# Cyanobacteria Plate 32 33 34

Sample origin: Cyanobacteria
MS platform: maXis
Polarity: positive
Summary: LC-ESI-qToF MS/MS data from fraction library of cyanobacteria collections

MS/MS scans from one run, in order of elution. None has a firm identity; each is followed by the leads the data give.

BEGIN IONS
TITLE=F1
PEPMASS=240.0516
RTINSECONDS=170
240.0508 148 C11H14NOS2+ precursor
238.0283 35
225.1064 38
222.0363 62
221.2222 64
221.1170 50
207.0997 60
192.0650 79
191.0719 132
190.1077 63
190.0685 999 C11H12NS+ loss of H2OS
176.0492 72
175.0451 71
174.0367 73 C10H8NS+ loss of CH6OS
165.1221 52
164.0520 114 C9H10NS+ loss of C2H4OS
163.1334 96
163.0437 69
162.0366 340 C9H8NS+ loss of C2H6OS
156.0854 55
150.0376 111 C8H8NS+ loss of C3H6OS
149.0282 110 C8H7NS+•
148.0197 50
130.0640 43 C9H8N+
123.1128 36
123.0454 32
109.0299 37
END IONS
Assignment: Likely formula C11H13NOS2 ([M+H]+, ion C11H14NOS2+).
Candidates for C11H13NOS2 [M+H]+, with the chance of each: CSC1=Nc2ccccc2S(=O)CCC1 (8%); 3-(1,3-benzothiazol-2-yl)-3-methylsulfanylpropan-1-ol, CSC(CCO)c1nc2ccccc2s1 (3%); something else (89%)

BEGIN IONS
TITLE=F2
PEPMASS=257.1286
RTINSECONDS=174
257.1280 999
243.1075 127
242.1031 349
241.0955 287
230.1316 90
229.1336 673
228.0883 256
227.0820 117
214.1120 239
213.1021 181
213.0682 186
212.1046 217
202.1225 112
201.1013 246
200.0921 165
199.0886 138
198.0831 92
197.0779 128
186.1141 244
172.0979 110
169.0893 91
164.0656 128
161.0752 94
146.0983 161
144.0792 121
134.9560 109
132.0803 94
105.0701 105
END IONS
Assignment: Best ion formula, uncertain: C15H17N2O2+. This spectrum alone may not be enough to confirm it.

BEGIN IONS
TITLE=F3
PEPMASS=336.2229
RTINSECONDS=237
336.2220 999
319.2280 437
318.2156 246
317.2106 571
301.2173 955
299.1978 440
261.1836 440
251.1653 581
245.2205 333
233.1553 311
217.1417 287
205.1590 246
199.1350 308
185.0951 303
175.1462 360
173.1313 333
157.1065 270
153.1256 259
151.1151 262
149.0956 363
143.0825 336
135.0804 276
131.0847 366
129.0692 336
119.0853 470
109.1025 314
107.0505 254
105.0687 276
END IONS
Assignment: Low-mass fragments fit 129.0692 C10H9+, 119.0853 C9H11+. No formula scored well. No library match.

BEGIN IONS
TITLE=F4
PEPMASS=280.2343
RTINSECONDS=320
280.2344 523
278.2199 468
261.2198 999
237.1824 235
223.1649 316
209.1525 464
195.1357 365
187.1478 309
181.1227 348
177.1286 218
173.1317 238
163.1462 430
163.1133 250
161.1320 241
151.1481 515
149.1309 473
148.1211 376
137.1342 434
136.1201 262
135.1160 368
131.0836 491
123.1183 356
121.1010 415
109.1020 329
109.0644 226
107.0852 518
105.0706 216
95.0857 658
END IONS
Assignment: No formula scored well. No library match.

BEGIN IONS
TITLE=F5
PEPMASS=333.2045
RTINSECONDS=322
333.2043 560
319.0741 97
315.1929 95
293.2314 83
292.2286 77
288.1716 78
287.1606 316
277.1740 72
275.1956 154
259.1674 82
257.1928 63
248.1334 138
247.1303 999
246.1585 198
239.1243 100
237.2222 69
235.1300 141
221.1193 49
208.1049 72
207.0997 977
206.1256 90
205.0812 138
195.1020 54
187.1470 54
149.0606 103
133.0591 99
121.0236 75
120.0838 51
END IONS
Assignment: Best ion formula, uncertain: C20H29O4+. This spectrum alone may not be enough to confirm it. Much of the strong signal is not assigned to this ion.

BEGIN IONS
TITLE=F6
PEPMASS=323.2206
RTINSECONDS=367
321.2397 49
305.2113 97 C19H29O3+ loss of H2O
301.0571 38
299.0598 84
293.1988 41
292.1978 313
291.1959 999 C18H27O3+ loss of CH4O
273.1811 155
263.1981 36
249.1498 33
245.1878 46
237.1519 40
235.1378 32
223.1322 154 C13H19O3+
205.1204 91
204.1325 51
193.1192 45
185.1182 57 C10H17O3+
175.1097 36
171.1025 46 C9H15O3+
165.0897 71
159.1210 33
157.1017 55 C12H13+
147.1165 48 C11H15+
125.1016 48
119.0477 32
107.0893 61
105.0679 32
END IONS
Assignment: Best ion formula, uncertain: C19H31O4+. A better scan would help confirm this.
Candidates for C19H30O4 [M+H]+, with the chance of each: COC1OC2CC(=O)CCC2(C)C2CCC3(C)C(O)CCC3C12 (10%); CCCCCC(=O)C=CC1CCC(=O)C1CCCCC(=O)OC (6%); something else (84%)

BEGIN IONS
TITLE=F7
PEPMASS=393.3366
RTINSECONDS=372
393.3358 999 C25H45O3+ precursor
378.3450 96
377.3409 584
376.3287 127
375.3251 529 C25H43O2+ loss of H2O
357.3077 58
319.2566 54
291.2667 71 C20H35O+
264.2397 50
263.2379 88 C18H31O+
187.1453 56
177.1650 84
175.1462 100
167.1399 49
165.1264 52 C11H17O+
161.1315 76 C12H17+
149.1316 75 C11H17+
149.0218 68
147.1145 83
143.0835 50
141.0882 53
137.1323 72 C10H17+
135.1154 77
133.0981 52
121.1018 126 C9H13+
119.0862 94 C9H11+
109.1005 109 C8H13+
107.0850 61 C8H11+
END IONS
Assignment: Ion formula C25H45O3+; adduct and structure open.

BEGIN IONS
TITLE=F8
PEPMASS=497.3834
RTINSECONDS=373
497.3840 341 C29H53O6+ precursor
483.3488 44
480.3782 54
479.3711 133 C29H51O5+ loss of H2O
477.3921 59
461.3634 57 C29H49O4+ loss of 2 H2O
298.2443 66
297.2427 362 C18H33O3+
280.2345 209
279.2314 999 C18H31O2+
277.2139 48
261.2213 54 C18H29O+
217.1468 42
202.1492 49
201.1518 57
199.1319 85 C11H19O3+
183.1377 129 C11H19O2+
181.1605 55
181.1279 40
165.1268 88 C11H17O+
161.1313 45 C12H17+
153.1255 65
149.1303 61
147.1173 52 C11H15+
135.1158 84 C10H15+
133.0987 42
123.1163 63 C9H15+
121.1018 48 C9H13+
END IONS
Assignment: Best ion formula, uncertain: C29H53O6+.

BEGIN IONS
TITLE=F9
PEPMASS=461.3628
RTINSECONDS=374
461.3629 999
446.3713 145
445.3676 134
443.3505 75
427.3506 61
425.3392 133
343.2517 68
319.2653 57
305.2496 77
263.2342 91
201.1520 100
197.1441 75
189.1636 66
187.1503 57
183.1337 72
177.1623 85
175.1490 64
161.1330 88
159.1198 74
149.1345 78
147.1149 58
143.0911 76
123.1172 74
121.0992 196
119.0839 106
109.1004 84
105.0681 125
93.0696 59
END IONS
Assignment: Ion formula C29H49O4+; adduct and structure open. Another ion of the same compound would help confirm this.

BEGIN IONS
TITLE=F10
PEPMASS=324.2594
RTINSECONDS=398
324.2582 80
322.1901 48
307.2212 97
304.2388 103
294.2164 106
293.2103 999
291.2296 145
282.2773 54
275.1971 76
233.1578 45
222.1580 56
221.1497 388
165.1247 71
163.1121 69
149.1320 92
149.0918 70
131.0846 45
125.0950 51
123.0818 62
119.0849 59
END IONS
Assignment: Low-mass fragments fit 149.0918 C5H13N2O3+, 119.0849 C9H11+. No formula scored well. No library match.

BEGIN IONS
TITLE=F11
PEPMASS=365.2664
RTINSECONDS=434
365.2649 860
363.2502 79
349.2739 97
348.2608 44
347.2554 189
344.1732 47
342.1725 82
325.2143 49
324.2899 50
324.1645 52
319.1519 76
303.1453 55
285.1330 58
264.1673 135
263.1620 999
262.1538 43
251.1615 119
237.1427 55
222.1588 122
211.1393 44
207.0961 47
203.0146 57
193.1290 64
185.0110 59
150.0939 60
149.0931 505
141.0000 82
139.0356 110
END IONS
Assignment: Losses from the precursor: H2O to 347.2554. Tentative formulas, best first: C20H38NaO4+ (score 0.11, explains 50%). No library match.

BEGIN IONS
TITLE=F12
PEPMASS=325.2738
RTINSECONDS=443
323.2537 46
319.1578 79
308.2612 147
307.2614 999 C20H35O2+ loss of H2O
305.2448 73
290.2555 84
289.2502 103
279.2704 92
251.1977 43
237.1877 48
219.1720 47
209.1581 76
195.1752 45 C13H23O+
195.1362 53
187.1487 62
173.1336 55
165.1659 44
165.1243 71
163.1482 62 C12H19+
161.1320 72 C12H17+
137.1304 54
133.0974 42
125.0969 79 C8H13O+
123.1163 64 C9H15+
121.1019 50 C9H13+
109.1003 53 C8H13+
105.0707 107 C8H9+
95.0837 114
END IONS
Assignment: [M+H]+ of C20H36O3; a weak lead is CC(CCC1C(C)(O)CCC2C(C)(C)CCCC21C)CC(=O)O or something close to it.
Candidates for C20H36O3 [M+H]+, with the chance of each: CC(CCC1C(C)(O)CCC2C(C)(C)CCCC21C)CC(=O)O (43%); something else (57%)

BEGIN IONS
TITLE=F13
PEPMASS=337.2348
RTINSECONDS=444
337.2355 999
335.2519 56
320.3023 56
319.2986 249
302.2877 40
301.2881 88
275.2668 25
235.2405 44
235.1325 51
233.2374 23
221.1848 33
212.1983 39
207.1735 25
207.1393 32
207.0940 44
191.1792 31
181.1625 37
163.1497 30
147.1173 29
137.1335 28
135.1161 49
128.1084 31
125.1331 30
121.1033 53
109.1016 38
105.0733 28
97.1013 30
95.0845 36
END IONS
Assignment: Low-mass fragments fit 137.1335 C10H17+, 135.1161 C10H15+, 125.1331 C9H17+, 109.1016 C8H13+, 97.1013 C7H13+. No formula scored well. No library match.

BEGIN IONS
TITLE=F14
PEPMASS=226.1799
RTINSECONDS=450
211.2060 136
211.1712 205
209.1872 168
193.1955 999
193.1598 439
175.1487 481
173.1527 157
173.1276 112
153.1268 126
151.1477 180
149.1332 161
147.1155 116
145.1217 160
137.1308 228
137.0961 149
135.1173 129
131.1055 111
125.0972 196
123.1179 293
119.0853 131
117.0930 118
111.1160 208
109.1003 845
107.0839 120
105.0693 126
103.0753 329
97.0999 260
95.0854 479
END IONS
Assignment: Best ion formula, uncertain: C13H24NO2+.

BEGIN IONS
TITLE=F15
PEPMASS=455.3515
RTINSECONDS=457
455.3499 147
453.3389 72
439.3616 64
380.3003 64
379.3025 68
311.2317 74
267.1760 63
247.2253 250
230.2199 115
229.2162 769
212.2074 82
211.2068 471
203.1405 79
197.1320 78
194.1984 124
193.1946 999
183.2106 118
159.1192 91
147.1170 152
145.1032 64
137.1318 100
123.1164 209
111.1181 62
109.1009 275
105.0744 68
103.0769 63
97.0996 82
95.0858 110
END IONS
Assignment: Tentative formulas, best first: C30H47O3+ (score 0.69, explains 72%). If C30H47O3+: fragment formulas: 267.1760 C19H23O+, 247.2253 C14H31O3+, 229.2162 C14H29O2+, 211.2068 C14H27O+, 197.1320 C15H17+, 193.1946 C14H25+, 183.2106 C13H27+, 147.1170 C11H15+, 137.1318 C10H17+, 123.1164 C9H15+, 109.1009 C8H13+, 95.0858 C7H11+. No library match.
